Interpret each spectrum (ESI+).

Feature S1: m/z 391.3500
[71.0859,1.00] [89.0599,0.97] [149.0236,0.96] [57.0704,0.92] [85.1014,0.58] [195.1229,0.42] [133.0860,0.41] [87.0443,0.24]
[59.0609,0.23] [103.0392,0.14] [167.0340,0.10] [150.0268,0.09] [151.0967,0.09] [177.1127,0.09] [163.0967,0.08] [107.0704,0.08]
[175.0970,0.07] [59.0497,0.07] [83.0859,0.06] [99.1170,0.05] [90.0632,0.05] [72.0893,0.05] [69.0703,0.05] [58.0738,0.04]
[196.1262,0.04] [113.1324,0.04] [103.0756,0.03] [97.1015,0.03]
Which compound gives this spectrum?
Small ions: 107.0704 C4H11O3+, 103.0392 C4H7O3+, 99.1170 C7H15+, 89.0599 C4H9O2+, 87.0443 C4H7O2+, 85.1014 C6H13+, 83.0859 C6H11+, 71.0859 C5H11+, 59.0609 C2H7N2+, 59.0497 C3H7O+, 57.0704 C4H9+. Possible markers: 89.0599 (polyethylene glycol unit). RT = 290 s

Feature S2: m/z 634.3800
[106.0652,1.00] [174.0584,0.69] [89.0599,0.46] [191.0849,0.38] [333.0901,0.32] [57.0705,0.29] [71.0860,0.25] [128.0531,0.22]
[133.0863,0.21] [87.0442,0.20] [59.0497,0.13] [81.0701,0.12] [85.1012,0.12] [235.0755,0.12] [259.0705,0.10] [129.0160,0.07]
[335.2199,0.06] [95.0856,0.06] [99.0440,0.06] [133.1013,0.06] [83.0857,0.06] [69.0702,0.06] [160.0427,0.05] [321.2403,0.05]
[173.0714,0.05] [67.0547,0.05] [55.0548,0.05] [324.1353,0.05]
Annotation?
Small ions: 133.1013 C10H13+, 106.0652 C7H8N+, 95.0856 C7H11+, 89.0599 C4H9O2+, 87.0442 C4H7O2+, 85.1012 C6H13+, 83.0857 C6H11+, 81.0701 C6H9+, 71.0860 C5H11+, 69.0702 C5H9+, 67.0547 C5H7+, 59.0497 C3H7O+, 57.0705 C4H9+, 55.0548 C4H7+. Possible markers: 89.0599 (polyethylene glycol unit). RT = 312 s

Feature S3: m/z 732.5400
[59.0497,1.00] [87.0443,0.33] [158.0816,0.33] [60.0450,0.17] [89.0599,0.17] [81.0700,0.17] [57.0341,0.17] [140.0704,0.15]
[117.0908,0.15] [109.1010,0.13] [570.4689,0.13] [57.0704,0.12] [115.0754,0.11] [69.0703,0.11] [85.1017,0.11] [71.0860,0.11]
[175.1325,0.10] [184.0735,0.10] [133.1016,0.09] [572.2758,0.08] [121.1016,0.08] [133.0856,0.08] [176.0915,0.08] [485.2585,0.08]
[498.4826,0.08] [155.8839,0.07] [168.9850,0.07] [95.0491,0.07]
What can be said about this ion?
Candidate ion formulas, none certain: C43H74NO8+, score 0.41. Small ions: 158.0816 C7H12NO3+, 133.1016 C10H13+, 121.1016 C9H13+, 109.1010 C8H13+, 89.0599 C4H9O2+, 87.0443 C4H7O2+, 85.1017 C6H13+, 81.0700 C6H9+, 71.0860 C5H11+, 69.0703 C5H9+, 60.0450 C2H6NO+, 59.0497 C3H7O+, 57.0704 C4H9+, 57.0341 C3H5O+. Possible markers: 89.0599 (polyethylene glycol unit). RT = 349 s

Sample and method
Organism or sample type: Homo sapiens
MS platform: Q Exactive
Run details: extract: ethanol-water (9:1); method: C18 reverse phase, positive ESI, Q Exactive; material: feces; time: day 6
